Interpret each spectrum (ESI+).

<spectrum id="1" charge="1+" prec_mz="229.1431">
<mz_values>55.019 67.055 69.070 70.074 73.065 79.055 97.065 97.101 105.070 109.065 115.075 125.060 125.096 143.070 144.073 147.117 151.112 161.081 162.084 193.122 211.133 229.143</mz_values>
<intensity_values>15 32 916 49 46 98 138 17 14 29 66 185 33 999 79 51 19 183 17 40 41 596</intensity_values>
<ion>"" "" "C5H9+" "" "C4H9O+" "C6H7+" "C6H9O+" "" "" "" "C6H11O2+" "C7H9O2+" "" "C7H11O3+" "" "C11H15+" "" "C7H13O4+" "" "" "C12H19O3+" "precursor"</ion>
</spectrum>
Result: Ion C12H21O4+, likely [M+H]+ of C12H20O4; structure open. (p = 0.87). Observed at 3.3 min.
Structure candidates for C12H20O4 [M+H]+, most likely first: 22% 1,7-dioxacyclotetradecane-8,14-dione, O=C1CCCCCC(=O)OCCCCCO1 | 5% CC1(C)COC(=O)CCCCCC(=O)OC1 (in silico) | 73% something else

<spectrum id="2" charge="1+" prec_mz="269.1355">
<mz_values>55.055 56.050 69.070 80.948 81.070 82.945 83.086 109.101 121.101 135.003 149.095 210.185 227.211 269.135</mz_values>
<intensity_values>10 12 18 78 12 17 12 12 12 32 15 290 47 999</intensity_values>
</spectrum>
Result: Ion formula probably C12H22NaO5+. Observed at 3.3 min.

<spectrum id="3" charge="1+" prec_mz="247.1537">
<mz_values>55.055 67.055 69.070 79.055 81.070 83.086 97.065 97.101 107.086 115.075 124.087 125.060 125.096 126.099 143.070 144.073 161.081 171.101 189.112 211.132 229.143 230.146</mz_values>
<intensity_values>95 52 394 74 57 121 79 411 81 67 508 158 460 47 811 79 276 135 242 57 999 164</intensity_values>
<ion>"C4H7+" "C5H7+" "C5H9+" "C6H7+" "C6H9+" "C6H11+" "C6H9O+" "C7H13+" "C8H11+" "C6H11O2+" "" "C7H9O2+" "C8H13O+" "" "C7H11O3+" "" "C7H13O4+" "C9H15O3+" "C9H17O4+" "C12H19O3+" "C12H21O4+" ""</ion>
</spectrum>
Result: [M+H]+ of C12H22O5; best candidate, uncertain: 9-(3-hydroxypropoxy)-9-oxononanoic acid, O=C(O)CCCCCCCC(=O)OCCCO. (p = 0.55). Observed at 3.3 min.
Structure candidates for C12H22O5 [M+H]+, most likely first: 55% 9-(3-hydroxypropoxy)-9-oxononanoic acid, O=C(O)CCCCCCCC(=O)OCCCO | 8% 7-(5-hydroxypentoxy)-7-oxoheptanoic acid, O=C(O)CCCCCC(=O)OCCCCCO | 4% 9-(2-hydroxypropoxy)-9-oxononanoic acid, CC(O)COC(=O)CCCCCCCC(=O)O | 33% something else

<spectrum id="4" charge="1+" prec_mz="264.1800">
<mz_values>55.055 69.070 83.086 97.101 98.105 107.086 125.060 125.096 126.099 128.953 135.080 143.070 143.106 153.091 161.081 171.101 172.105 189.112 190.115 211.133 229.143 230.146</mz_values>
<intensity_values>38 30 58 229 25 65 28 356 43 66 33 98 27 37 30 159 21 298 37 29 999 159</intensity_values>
<ion>"" "" "C6H11+" "C7H13+" "" "C8H11+" "" "C8H13O+" "" "" "" "C7H11O3+" "" "" "" "C9H15O3+" "" "C9H17O4+" "" "" "C12H21O4+" ""</ion>
</spectrum>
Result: Tentatively 9-(3-hydroxypropoxy)-9-oxononanoic acid, O=C(O)CCCCCCCC(=O)OCCCO or a related isomer (C12H22O5, [M+NH4]+). (p = 0.52). Observed at 3.3 min.
Structure candidates for C12H22O5 [M+NH4]+, most likely first: 31% 9-(3-hydroxypropoxy)-9-oxononanoic acid, O=C(O)CCCCCCCC(=O)OCCCO | 19% 9-(2-hydroxypropoxy)-9-oxononanoic acid, CC(O)COC(=O)CCCCCCCC(=O)O | 50% something else

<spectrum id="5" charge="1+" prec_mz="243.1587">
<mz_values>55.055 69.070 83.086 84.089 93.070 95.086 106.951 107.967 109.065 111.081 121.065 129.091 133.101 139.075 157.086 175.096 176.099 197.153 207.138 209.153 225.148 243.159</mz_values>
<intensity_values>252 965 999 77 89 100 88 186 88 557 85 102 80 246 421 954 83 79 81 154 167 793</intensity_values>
<ion>"C4H7+" "C5H9+" "C6H11+" "" "C7H9+" "C7H11+" "" "" "C7H9O+" "C7H11O+" "C8H9O+" "C7H13O2+" "C10H13+" "C8H11O2+" "C8H13O3+" "C8H15O4+" "" "C12H21O2+" "C13H19O2+" "" "C13H21O3+" "precursor"</ion>
</spectrum>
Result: Ion C13H23O4+, likely [M+H]+ of C13H22O4; structure open. (p = 0.79). Observed at 3.6 min.
Structure candidates for C13H22O4 [M+H]+, most likely first: 23% 1,7-dioxacyclopentadecane-8,15-dione, O=C1CCCCCCC(=O)OCCCCCO1 | 16% 3,3-dimethyl-1,5-dioxacyclotridecane-6,13-dione, CC1(C)COC(=O)CCCCCCC(=O)OC1 | 7% 2,4-dimethyl-1,5-dioxacyclotridecane-6,13-dione, CC1CC(C)OC(=O)CCCCCCC(=O)O1 | 4% 2,2-dimethyl-1,5-dioxacyclotridecane-6,13-dione, CC1(C)CCOC(=O)CCCCCCC(=O)O1 | 50% something else

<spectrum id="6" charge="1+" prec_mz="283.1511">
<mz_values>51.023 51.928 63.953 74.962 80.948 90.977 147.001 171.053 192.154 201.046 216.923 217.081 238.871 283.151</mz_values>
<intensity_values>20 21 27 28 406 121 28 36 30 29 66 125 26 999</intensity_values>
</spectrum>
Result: Composition C13H24NaO5+; not identified further. This ion alone may not settle the call. Observed at 3.6 min.

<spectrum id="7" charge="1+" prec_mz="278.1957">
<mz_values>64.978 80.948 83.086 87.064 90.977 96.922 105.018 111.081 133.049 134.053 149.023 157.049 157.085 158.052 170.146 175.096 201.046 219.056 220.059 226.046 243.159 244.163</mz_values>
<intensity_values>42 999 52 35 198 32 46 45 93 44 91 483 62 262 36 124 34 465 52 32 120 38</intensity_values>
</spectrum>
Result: Ion formula probably C13H28NO5+. This ion alone may not settle the call. Much of the strong signal is not assigned to this ion. Observed at 3.6 min.

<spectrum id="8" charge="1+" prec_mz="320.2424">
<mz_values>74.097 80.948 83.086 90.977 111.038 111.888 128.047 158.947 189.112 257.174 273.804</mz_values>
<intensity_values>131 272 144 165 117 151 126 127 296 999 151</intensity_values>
<ion>"C4H12N+" "" "C6H11+" "" "" "" "" "" "C9H17O4+" "C14H25O4+" ""</ion>
</spectrum>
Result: Ion formula probably C16H34NO5+. (p = 0.51). Observed at 3.9 min.

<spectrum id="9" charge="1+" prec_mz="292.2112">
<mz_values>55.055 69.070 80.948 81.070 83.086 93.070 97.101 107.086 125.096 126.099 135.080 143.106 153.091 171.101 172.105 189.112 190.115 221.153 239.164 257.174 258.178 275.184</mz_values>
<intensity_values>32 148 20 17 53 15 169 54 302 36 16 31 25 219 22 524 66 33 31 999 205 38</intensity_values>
<ion>"" "C5H9+" "" "" "C6H11+" "" "C7H13+" "C8H11+" "C8H13O+" "" "" "" "" "" "" "C9H17O4+" "" "" "" "C14H25O4+" "" ""</ion>
</spectrum>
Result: [M+NH4]+ of C14H26O5; best candidate, uncertain: neopentyl glycol azelate, CC(C)(CO)COC(=O)CCCCCCCC(=O)O. Class: Hydroxy acids and derivatives. (p = 0.54). Observed at 3.9 min.
Structure candidates for C14H26O5 [M+NH4]+, most likely first: 54% neopentyl glycol azelate, CC(C)(CO)COC(=O)CCCCCCCC(=O)O | 4% 9-(5-hydroxypentoxy)-9-oxononanoic acid, O=C(O)CCCCCCCC(=O)OCCCCCO | 42% something else

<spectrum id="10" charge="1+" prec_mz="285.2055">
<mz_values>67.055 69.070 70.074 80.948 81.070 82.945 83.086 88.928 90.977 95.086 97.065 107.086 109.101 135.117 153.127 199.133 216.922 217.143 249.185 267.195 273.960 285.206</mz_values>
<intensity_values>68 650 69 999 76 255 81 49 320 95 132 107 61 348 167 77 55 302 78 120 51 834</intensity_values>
<ion>"C5H7+" "C5H9+" "" "" "C6H9+" "" "C6H11+" "" "" "C7H11+" "C6H9O+" "C8H11+" "C8H13+" "C10H15+" "C10H17O+" "C11H19O3+" "" "C11H21O4+" "C16H25O2+" "C16H27O3+" "" "precursor"</ion>
</spectrum>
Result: Composition C16H29O4+; not identified further. A better scan would help confirm this. (p = 0.91). Observed at 4.4 min.

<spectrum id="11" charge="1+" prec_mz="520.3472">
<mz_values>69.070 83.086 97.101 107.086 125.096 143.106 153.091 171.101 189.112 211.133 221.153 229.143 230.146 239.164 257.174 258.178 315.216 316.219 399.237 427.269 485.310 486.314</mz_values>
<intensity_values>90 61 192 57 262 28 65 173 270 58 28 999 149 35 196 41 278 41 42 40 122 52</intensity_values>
<ion>"C5H9+" "C6H11+" "C7H13+" "C8H11+" "C8H13O+" "" "C9H13O2+" "C9H15O3+" "C9H17O4+" "C12H19O3+" "" "C12H21O4+" "" "" "C14H25O4+" "" "C17H31O5+" "" "" "" "C26H45O8+" ""</ion>
</spectrum>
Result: Ion formula probably C26H50NO9+. (p = 0.54). Observed at 5.1 min.

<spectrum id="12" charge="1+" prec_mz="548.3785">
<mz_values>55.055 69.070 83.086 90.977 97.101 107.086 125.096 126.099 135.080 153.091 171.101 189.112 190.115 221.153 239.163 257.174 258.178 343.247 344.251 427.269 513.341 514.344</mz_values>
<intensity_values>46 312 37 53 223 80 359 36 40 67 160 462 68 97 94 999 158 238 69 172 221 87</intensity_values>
<ion>"C4H7+" "C5H9+" "" "" "C7H13+" "C8H11+" "C8H13O+" "" "" "C9H13O2+" "C9H15O3+" "C9H17O4+" "" "C14H21O2+" "C14H23O3+" "C14H25O4+" "" "C19H35O5+" "" "" "C28H49O8+" ""</ion>
</spectrum>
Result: Ion C28H54NO9+, likely [M+NH4]+ of C28H50O9; structure open. (p = 0.76). Observed at 5.5 min.

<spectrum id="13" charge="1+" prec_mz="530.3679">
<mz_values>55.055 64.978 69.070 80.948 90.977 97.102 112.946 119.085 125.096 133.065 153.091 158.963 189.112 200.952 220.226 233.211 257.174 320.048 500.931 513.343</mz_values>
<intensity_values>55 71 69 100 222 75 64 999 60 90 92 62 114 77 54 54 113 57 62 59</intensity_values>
<ion>"C4H7+" "" "C5H9+" "" "" "C7H13+" "" "C9H11+" "C8H13O+" "C9H9O+" "C9H13O2+" "" "C9H17O4+" "" "" "C13H29O3+" "C14H25O4+" "" "" "C28H49O8+"</ion>
</spectrum>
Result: Ion formula probably C28H52NO8+. (p = 0.61). Observed at 6.6 min.

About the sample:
Organism: Homo sapiens
MS platform: Q Exactive
This injection: material: blood plasma
Dataset: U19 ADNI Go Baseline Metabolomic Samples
